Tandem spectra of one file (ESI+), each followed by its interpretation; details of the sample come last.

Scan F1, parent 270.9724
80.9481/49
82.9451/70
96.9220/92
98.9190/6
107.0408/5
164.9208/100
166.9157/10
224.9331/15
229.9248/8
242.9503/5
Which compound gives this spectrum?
Likely inorganic or metal-containing ion. Estimated probability 0.80. RT = 0.6 min

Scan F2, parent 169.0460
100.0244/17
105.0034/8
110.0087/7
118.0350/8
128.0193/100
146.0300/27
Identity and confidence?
Likely magnesium adduct ion: MgC5H9N2O3+. Estimated probability 0.93. RT = 0.6 min

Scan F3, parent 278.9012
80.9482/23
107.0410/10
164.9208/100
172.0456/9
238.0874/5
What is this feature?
Likely inorganic or metal-containing ion. A better scan would help confirm this. Estimated probability 0.78. RT = 0.7 min

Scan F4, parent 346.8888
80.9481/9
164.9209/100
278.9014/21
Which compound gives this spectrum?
Likely inorganic or metal-containing ion. Estimated probability 0.80. RT = 0.7 min

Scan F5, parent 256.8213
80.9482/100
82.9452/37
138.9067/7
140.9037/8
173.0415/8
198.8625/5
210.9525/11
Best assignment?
Likely inorganic or metal-containing ion. Estimated probability 0.80. RT = 0.7 min

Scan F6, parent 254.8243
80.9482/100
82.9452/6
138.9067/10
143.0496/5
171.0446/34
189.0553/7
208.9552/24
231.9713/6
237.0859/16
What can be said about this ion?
Likely salt cluster ion: Cl4Na5+. Estimated probability 0.96. RT = 0.7 min

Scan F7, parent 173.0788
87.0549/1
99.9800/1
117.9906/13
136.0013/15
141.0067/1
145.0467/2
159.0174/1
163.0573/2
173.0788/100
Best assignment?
Ion formula probably C6H14NaO4+. A better scan would help confirm this. RT = 0.7 min

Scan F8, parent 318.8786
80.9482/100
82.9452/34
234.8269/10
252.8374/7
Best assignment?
Likely inorganic or metal-containing ion. Estimated probability 0.80. RT = 0.7 min

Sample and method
Source given for the study: environmental samples
MS platform: Q Exactive
This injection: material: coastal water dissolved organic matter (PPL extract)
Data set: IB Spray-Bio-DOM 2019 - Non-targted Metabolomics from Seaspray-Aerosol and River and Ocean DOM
